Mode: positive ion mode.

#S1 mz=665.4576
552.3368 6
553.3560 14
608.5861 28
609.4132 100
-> Tentative composition C42H64O4P+. The selected precursor is its M+2 isotope peak. It comes off at 58.2 min.

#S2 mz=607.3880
93.0699 5 C7H9+
95.0855 33 C7H11+
96.0888 11
97.1011 19 C7H13+
98.1046 6
109.1011 23 C8H13+
110.1045 10
111.1168 7 C8H15+
121.1012 11 C9H13+
122.1043 5
123.1167 10 C9H15+
135.1167 11 C10H15+
136.1197 6
149.1328 4 C11H17+
383.1409 7 C22H24O4P+
439.2034 38 C26H32O4P+
495.2652 100 C30H40O4P+
551.3273 12 C34H48O4P+ (C4H8 lost)
-> Ion C38H56O4P+, likely [M+H]+ of C38H55O4P; structure open. (p = 0.80). It comes off at 58.2 min.
Chance of each structure for C38H55O4P [M+H]+: CC(C)(C)c1ccc(OP(=O)(Oc2ccc(C(C)(C)C)cc2C(C)(C)C)Oc2ccc(C(C)(C)C)cc2C(C)(C)C)cc1 (in silico): 0.15; (2-tert-butylphenyl) bis(2,4-ditert-butylphenyl) phosphate, CC(C)(C)c1ccc(OP(=O)(Oc2ccccc2C(C)(C)C)Oc2ccc(C(C)(C)C)cc2C(C)(C)C)c(C(C)(C)C)c1: 0.06; other: 0.79

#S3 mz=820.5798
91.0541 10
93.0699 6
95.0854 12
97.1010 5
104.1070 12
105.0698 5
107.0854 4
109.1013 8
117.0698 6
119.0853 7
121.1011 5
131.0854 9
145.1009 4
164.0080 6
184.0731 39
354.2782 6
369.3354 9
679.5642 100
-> Composition C47H83NO8P+; not identified further. It comes off at 58.2 min.

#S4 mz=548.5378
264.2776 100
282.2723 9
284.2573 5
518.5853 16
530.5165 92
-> Composition C36H70NO2+; not identified further. A better scan would help confirm this. Much of the strong signal is not assigned to this ion. It comes off at 58.2 min.

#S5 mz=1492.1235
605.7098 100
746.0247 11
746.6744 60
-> Tentative composition C82H161N2O16P2+. Another ion of the same compound would help confirm this. Much of the strong signal is not assigned to this ion. It comes off at 58.3 min.

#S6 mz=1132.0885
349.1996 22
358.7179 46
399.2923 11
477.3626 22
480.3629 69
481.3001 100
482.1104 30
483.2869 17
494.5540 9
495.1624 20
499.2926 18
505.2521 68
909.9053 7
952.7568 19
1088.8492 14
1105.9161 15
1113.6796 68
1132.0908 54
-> Composition C72H143N2O6+; not identified further. Another ion of the same compound would help confirm this. It comes off at 58.3 min.

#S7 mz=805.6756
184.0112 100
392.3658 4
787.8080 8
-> Tentative composition C45H94N2O7P+. A better scan would help confirm this. It comes off at 58.3 min.

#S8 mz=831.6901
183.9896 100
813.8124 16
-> Tentative composition C47H96N2O7P+. A better scan would help confirm this. It comes off at 58.4 min.

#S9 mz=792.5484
262.2501 10 C16H33NNa+
263.2356 11
264.2934 15
265.2507 21 C16H34NaO+
266.2846 5 C18H36N+
600.6639 6
610.7495 13
611.5635 27
612.5935 100 C38H78NO4+
613.8557 6
614.6208 9
629.5467 13 C39H74NaO4+
630.5919 38
651.6050 5
-> A weak lead: PE 38:3, C43H80NO8P, [M+Na]+. (p = 0.58). It comes off at 58.5 min.

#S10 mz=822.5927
95.0856 5 C7H11+
131.0855 4 C10H11+
184.0732 100 C5H15NO4P+
341.3048 13 C21H41O3+
681.5817 34 C45H77O4+
-> Tentative composition C47H85NO8P+. It comes off at 58.6 min.

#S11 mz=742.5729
95.0857 6 C7H11+
97.1013 5 C7H13+
109.1013 5 C8H13+
121.1014 4 C9H13+
135.1169 5 C10H15+
292.3003 6 C20H38N+
339.2897 43 C21H39O3+
353.3051 100 C22H41O3+
367.3210 29 C23H43O3+
376.2610 5 C19H39NO4P+
390.2769 16 C20H41NO4P+
404.2929 7
-> Tentative composition C42H81NO7P+. It comes off at 58.6 min.

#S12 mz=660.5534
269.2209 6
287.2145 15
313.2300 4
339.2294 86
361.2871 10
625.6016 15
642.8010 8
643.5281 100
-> Tentative composition C41H74NO5+. A better scan would help confirm this. It comes off at 58.6 min.

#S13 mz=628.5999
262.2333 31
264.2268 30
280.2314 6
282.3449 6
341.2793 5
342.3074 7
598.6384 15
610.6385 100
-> Composition C42H78NO2+; not identified further. A better scan would help confirm this. Much of the strong signal is not assigned to this ion. It comes off at 58.7 min.

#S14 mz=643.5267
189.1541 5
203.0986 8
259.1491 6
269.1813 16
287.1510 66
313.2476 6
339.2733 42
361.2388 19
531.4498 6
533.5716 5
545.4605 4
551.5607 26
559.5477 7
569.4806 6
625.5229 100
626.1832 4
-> Composition C41H71O5+; not identified further. A better scan would help confirm this. Much of the strong signal is not assigned to this ion. It comes off at 58.8 min.

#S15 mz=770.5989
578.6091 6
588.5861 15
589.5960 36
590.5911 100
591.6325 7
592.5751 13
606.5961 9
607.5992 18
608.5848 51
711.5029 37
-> Ion C42H86NNaO7P+, likely [M+Na]+ of C42H86NO7P; structure open. Class: Glycerophospholipids. A better scan would help confirm this. (p = 0.79). It comes off at 58.8 min.

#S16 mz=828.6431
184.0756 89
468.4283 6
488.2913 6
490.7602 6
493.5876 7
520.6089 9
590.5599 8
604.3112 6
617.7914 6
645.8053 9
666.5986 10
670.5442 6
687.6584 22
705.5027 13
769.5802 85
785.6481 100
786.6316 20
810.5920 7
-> Tentative composition C47H91NO8P+. It comes off at 58.8 min.

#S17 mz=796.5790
95.0855 14 C7H11+
97.1011 12 C7H13+
105.0697 6 C8H9+
109.1011 12 C8H13+
119.0851 7 C9H11+
123.1170 6 C9H15+
131.0853 6 C10H11+
146.9815 67
164.0092 7
184.0731 40 C5H15NO4P+
203.1793 10 C15H23+
264.2680 14 C18H34N+
265.2712 15
369.3360 25 C23H45O3+
591.5705 51 C39H75O3+
613.5519 23
655.5648 100 C43H75O4+
737.5439 93
-> Tentative composition C45H83NO8P+. A better scan would help confirm this. (p = 0.84). It comes off at 58.8 min.

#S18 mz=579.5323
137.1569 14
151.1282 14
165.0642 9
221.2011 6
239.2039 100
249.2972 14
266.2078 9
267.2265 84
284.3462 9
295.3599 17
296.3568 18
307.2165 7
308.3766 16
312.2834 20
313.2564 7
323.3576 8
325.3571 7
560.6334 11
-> Composition C37H71O4+; not identified further. A better scan would help confirm this. It comes off at 58.9 min.

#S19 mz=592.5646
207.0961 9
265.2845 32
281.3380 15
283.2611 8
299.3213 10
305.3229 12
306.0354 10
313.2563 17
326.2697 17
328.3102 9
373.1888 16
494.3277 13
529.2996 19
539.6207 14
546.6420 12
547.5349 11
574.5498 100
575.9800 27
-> Tentative composition C38H74NO3+. It comes off at 58.9 min.

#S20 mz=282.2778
95.0856 10 C7H11+
97.1012 15 C7H13+
100.0757 7 C5H10NO+
109.1012 8 C8H13+
111.0805 5 C7H11O+
111.1169 11 C8H15+
114.0914 12 C6H12NO+
121.1012 9 C9H13+
123.1168 6 C9H15+
128.1069 9 C7H14NO+
135.1168 13 C10H15+
142.1225 6 C8H16NO+
149.1325 12 C11H17+
163.1480 7
177.1637 6
247.2420 37 C18H31+ (H2O + NH3 lost)
265.2525 32 C18H33O+ (NH3 lost)
282.2791 100 precursor
-> A weak lead: FA 18:1 amide, C18H35NO, [M+H]+. (p = 0.53). It comes off at 59.0 min.

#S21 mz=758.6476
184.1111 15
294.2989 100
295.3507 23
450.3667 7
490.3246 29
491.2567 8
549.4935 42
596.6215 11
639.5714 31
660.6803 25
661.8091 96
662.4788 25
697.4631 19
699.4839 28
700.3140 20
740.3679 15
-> Composition C44H88NO8+; not identified further. A better scan would help confirm this. It comes off at 59.0 min.

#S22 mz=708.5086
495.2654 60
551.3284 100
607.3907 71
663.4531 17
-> Ranked ion formulas (unconfirmed): C44H71NO4P+ (score 0.12, explains 100%). Mass differences fit C2H7N to 663.4531. It comes off at 59.1 min.

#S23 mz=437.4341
95.0856 17 C7H11+
97.1012 13 C7H13+
103.0755 3 C5H11O2+
109.1012 12 C8H13+
111.1169 8 C8H15+
123.1168 8 C9H15+
125.0962 3 C8H13O+
125.1325 3 C9H17+
135.1169 3 C10H15+
137.1324 4 C10H17+
139.1118 4 C9H15O+
149.1324 4 C11H17+
153.1273 4 C10H17O+
163.1482 3 C12H19+
167.1430 3 C11H19O+
365.3774 3 C25H49O+ (C4H8O lost)
383.3881 61 C25H51O2+ (C4H6 lost)
437.4351 100 precursor
-> Tentative composition C29H57O2+. Another ion of the same compound would help confirm this. (p = 0.56). It comes off at 59.1 min.

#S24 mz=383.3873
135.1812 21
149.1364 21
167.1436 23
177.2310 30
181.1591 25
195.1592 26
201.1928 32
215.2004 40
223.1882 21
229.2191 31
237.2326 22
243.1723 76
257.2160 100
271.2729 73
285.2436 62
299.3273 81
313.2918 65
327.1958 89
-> Tentative composition C25H51O2+. A better scan would help confirm this. Much of the strong signal is not assigned to this ion. It comes off at 59.1 min.

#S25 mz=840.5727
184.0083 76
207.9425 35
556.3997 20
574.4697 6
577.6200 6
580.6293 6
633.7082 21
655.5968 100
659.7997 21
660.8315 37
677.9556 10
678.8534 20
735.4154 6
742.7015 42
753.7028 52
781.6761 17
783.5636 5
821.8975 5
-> Tentative composition C46H83NO10P+. It comes off at 59.1 min.

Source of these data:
Organism or sample type: Mus musculus
Instrument: LTQ Orbitrap Velos
Time: 6 days
Treatment: West Nile virus E218A mutant
Strain: C57BL/6J
Material: brain cortex
Extract: MPLEx chloroform/methanol, lipid phase
Method: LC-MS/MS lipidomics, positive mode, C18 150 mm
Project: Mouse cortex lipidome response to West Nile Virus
